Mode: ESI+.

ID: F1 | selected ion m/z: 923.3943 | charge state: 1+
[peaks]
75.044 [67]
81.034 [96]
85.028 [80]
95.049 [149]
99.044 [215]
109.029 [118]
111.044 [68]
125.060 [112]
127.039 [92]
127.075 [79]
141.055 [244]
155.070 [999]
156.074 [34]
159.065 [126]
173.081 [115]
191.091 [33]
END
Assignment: Fragments with one fitting formula: 111.044 C6H7O2+, 85.028 C4H5O2+, 75.044 C3H7O2+. No confident formula. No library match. Eluted at 308 s.

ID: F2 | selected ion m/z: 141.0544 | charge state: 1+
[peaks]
53.039 [75] (C4H5+ (loss of C3H4O3))
55.018 [37]
71.049 [63] (C4H7O+ (loss of C3H2O2))
72.937 [55]
81.034 [420] (C5H5O+ (loss of C2H4O2))
85.065 [39]
90.948 [38]
109.028 [999] (C6H5O2+ (loss of CH4O))
111.044 [44] (C6H7O2+ (loss of CH2O))
112.087 [34]
113.060 [220] (C6H9O2+ (loss of CO))
113.964 [145]
116.972 [58]
131.974 [75]
141.055 [142] (C7H9O3+ precursor)
END
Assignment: Ion C7H9O3+, likely [M+H]+ of C7H8O3; structure open. Estimated probability 0.81. Eluted at 310 s.

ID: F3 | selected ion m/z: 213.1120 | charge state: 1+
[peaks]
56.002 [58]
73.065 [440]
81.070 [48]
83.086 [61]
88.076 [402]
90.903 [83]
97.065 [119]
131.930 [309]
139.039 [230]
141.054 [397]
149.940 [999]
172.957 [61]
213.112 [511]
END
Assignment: Composition C11H17O4+; not identified further. A better scan would help confirm this. Eluted at 312 s.

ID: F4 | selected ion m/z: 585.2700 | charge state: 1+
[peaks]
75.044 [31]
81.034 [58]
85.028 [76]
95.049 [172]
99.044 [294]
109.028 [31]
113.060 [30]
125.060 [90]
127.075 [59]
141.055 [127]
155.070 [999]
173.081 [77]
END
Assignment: Ranked ion formulas (unconfirmed): C32H41O10+ (score 0.51, explains 95%). If right, neutral C32H40O10, [M+H]+. Under C32H41O10+: fragments: 173.081 C8H13O4+, 155.070 C8H11O3+, 141.055 C7H9O3+, 127.075 C7H11O2+, 125.060 C7H9O2+, 99.044 C5H7O2+, 95.049 C6H7O+, 85.028 C4H5O2+, 81.034 C5H5O+. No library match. Eluted at 314 s.

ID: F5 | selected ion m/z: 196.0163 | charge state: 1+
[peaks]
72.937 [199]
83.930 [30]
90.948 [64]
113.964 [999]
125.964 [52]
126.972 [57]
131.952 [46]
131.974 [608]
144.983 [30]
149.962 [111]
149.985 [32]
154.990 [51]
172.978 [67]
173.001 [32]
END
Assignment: Reads as inorganic or metal-containing ion. Estimated probability 0.80. Eluted at 311 s.

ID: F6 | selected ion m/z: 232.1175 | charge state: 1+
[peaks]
59.050 [239] (C3H7O+)
68.050 [117] (C4H6N+)
81.034 [118] (C5H5O+)
84.044 [119] (C4H6NO+)
95.049 [225] (C6H7O+)
96.044 [488] (C5H6NO+)
97.028 [329] (C5H5O2+)
98.060 [214] (C5H8NO+)
99.044 [121] (C5H7O2+)
108.044 [404] (C6H6NO+)
111.044 [108] (C6H7O2+)
112.076 [206] (C6H10NO+)
114.055 [109] (C5H8NO2+)
126.055 [868] (C6H8NO2+)
127.075 [258] (C7H11O2+)
140.070 [999] (C7H10NO2+ (loss of C3H8O3))
141.054 [345] (C7H9O3+ (loss of C3H9NO2))
155.070 [221] (C8H11O3+ (loss of C2H7NO2))
158.081 [205] (C7H12NO3+ (loss of C3H6O2))
168.065 [937] (C8H10NO3+ (loss of C2H8O2))
173.081 [103] (C8H13O4+ (loss of C2H5NO))
232.119 [471] (C10H18NO5+ precursor)
END
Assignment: Best ion formula, uncertain: C10H18NO5+. Estimated probability 0.81. Eluted at 309 s.

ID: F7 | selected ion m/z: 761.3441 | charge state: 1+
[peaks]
75.044 [46] (C3H7O2+)
81.034 [64] (C5H5O+)
85.028 [69] (C4H5O2+)
95.049 [138] (C6H7O+)
99.044 [182] (C5H7O2+)
109.029 [62] (C6H5O2+)
125.060 [94] (C7H9O2+)
127.075 [59] (C7H11O2+)
141.054 [181] (C7H9O3+)
155.070 [999] (C8H11O3+)
159.065 [58] (C7H11O4+)
173.081 [89] (C8H13O4+)
191.091 [43] (C8H15O5+)
END
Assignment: Best ion formula, uncertain: C32H57O20+. Another ion of the same compound would help confirm this. Estimated probability 0.71. Eluted at 311 s.

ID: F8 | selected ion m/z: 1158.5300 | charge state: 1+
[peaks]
59.050 [85] (C3H7O+)
81.034 [113] (C5H5O+)
85.029 [54] (C4H5O2+)
95.049 [130] (C6H7O+)
99.044 [207] (C5H7O2+)
109.028 [123] (C6H5O2+)
111.044 [121] (C6H7O2+)
113.060 [59] (C6H9O2+)
125.060 [77] (C7H9O2+)
127.039 [64] (C6H7O3+)
127.076 [68] (C7H11O2+)
141.055 [218] (C7H9O3+)
155.070 [999] (C8H11O3+)
156.074 [119]
159.065 [75] (C7H11O4+)
173.081 [115] (C8H13O4+)
191.091 [59] (C8H15O5+)
199.096 [60] (C10H15O4+)
END
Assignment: Best ion formula, uncertain: C48H88NO30+. Estimated probability 0.58. Eluted at 313 s.
Possible structures for C48H84O30 [M+NH4]+ (probability): 0.30 COCC1OC2OC3C(COC)OC(OC4C(COC)OC(OC5C(COC)OC(OC6C(COC)OC(OC7C(COC)OC(OC1C(O)C2OC)C(OC)C7O)C(OC)C6O)C(OC)C5O)C(OC)C4O)C(OC)C3O; 0.08 COC1C2OC(CO)C(OC3OC(CO)C(OC4OC(CO)C(OC5OC(CO)C(OC6OC(CO)C(OC7OC(CO)C(O2)C(OC)C7OC)C(OC)C6OC)C(OC)C5OC)C(OC)C4OC)C(OC)C3OC)C1OC; 0.62 none of these

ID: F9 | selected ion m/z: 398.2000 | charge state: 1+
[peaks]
59.050 [38]
64.086 [34]
71.049 [65] (C4H7O+)
75.044 [51] (C3H7O2+)
81.034 [290] (C5H5O+)
85.029 [179] (C4H5O2+)
87.044 [174] (C4H7O2+)
95.049 [214] (C6H7O+)
97.028 [94] (C5H5O2+)
97.065 [40] (C6H9O+)
99.044 [442] (C5H7O2+)
109.029 [159] (C6H5O2+)
111.044 [208] (C6H7O2+)
113.060 [153] (C6H9O2+)
125.060 [72] (C7H9O2+)
127.039 [172] (C6H7O3+)
127.076 [132] (C7H11O2+)
141.055 [248] (C7H9O3+)
155.070 [999] (C8H11O3+)
156.074 [77]
159.066 [67] (C7H11O4+)
173.081 [235] (C8H13O4+)
END
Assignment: Ion C16H32NO10+, likely [M+NH4]+ of C16H28O10; structure open. Estimated probability 0.82. Eluted at 315 s.

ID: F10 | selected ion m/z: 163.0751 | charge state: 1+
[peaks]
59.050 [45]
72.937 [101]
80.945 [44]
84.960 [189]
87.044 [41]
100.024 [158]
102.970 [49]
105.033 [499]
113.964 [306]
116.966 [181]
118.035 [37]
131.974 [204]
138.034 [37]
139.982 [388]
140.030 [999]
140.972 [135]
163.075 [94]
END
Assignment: Composition C10H11O2+; not identified further. A better scan would help confirm this. Some main peaks are unassigned, so the spectrum may be mixed. Eluted at 312 s.

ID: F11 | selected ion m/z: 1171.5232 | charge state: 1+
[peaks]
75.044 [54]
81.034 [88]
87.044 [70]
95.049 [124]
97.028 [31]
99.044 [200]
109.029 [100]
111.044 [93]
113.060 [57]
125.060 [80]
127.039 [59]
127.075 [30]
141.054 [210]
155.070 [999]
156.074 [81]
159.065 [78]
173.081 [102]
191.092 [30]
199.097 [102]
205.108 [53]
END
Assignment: Fragments with one fitting formula: 111.044 C6H7O2+, 87.044 C4H7O2+, 75.044 C3H7O2+. No confident formula. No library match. Eluted at 307 s.

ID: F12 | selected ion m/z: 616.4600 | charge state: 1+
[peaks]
57.034 [37]
59.050 [999] (C3H7O+)
87.044 [33]
95.049 [76] (C6H7O+)
99.044 [32]
109.028 [33]
115.076 [31]
117.091 [343] (C6H13O2+)
141.054 [82] (C7H9O3+)
143.071 [31]
155.070 [275] (C8H11O3+)
175.133 [125] (C9H19O3+)
233.175 [33]
END
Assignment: [M+NH4]+ of C30H62O11, probably PPG (10), CC(O)COC(C)COC(C)COC(C)COC(C)COC(C)COC(C)COC(C)COC(C)COC(C)CO. Class: Organooxygen compounds. Estimated probability 0.78. Eluted at 309 s.
Possible structures for C30H62O11 [M+NH4]+ (probability): 0.78 PPG (10), CC(O)COC(C)COC(C)COC(C)COC(C)COC(C)COC(C)COC(C)COC(C)COC(C)CO; 0.06 CC(O)COC(C)COC(C)COC(C)COC(C)COCC(C)OCC(C)OCC(C)OCC(C)OCC(C)O; 0.16 none of these

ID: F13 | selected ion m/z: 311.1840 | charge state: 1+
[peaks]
57.070 [160] (C4H9+)
91.926 [34]
109.102 [43] (C8H13+)
111.044 [36]
181.050 [42] (C9H9O4+)
209.117 [999] (C12H17O3+)
210.120 [52]
237.112 [779] (C13H17O4+ (loss of C4H10O))
255.122 [149] (C13H19O5+ (loss of C4H8))
293.174 [85] (C17H25O4+ (loss of H2O))
293.209 [43]
END
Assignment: Ion C17H27O5+, likely [M+H]+ of C17H26O5; structure open. Estimated probability 0.82. Eluted at 307 s.

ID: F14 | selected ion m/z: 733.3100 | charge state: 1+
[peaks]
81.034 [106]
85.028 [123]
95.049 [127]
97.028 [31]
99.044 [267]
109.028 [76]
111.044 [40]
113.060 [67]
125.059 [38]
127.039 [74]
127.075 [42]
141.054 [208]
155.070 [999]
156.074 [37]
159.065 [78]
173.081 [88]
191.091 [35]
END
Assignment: Ranked ion formulas (unconfirmed): C30H53O20+ (score 0.84, explains 94%). If right, neutral C30H52O20, [M+H]+. Under C30H53O20+: main product ions: 173.081 C8H13O4+, 159.065 C7H11O4+, 155.070 C8H11O3+, 141.054 C7H9O3+, 127.075 C7H11O2+, 127.039 C6H7O3+, 113.060 C6H9O2+, 109.028 C6H5O2+, 99.044 C5H7O2+, 95.049 C6H7O+, 85.028 C4H5O2+, 81.034 C5H5O+. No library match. Eluted at 312 s.

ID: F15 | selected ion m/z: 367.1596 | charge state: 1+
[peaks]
71.049 [55] (C4H7O+)
75.044 [133] (C3H7O2+)
81.033 [88] (C5H5O+)
85.029 [280] (C4H5O2+)
87.044 [72] (C4H7O2+)
95.049 [257] (C6H7O+)
97.028 [38]
99.044 [400] (C5H7O2+)
109.028 [208] (C6H5O2+)
111.044 [84] (C6H7O2+)
113.060 [79] (C6H9O2+)
125.060 [148] (C7H9O2+)
127.039 [125] (C6H7O3+)
127.075 [120] (C7H11O2+)
141.055 [321] (C7H9O3+)
155.070 [999] (C8H11O3+)
156.074 [38]
159.065 [120] (C7H11O4+)
173.081 [43] (C8H13O4+)
END
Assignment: Best ion formula, uncertain: C15H27O10+. Estimated probability 0.88. Eluted at 314 s.

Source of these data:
Species: Homo sapiens
MS platform: Q Exactive
Study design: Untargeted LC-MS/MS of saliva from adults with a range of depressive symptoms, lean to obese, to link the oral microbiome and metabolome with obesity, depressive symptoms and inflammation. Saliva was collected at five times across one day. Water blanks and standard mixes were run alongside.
Extract: 80% methanol
Material: saliva
Time: 12:00 h
Project: SEED - Saliva Dataset
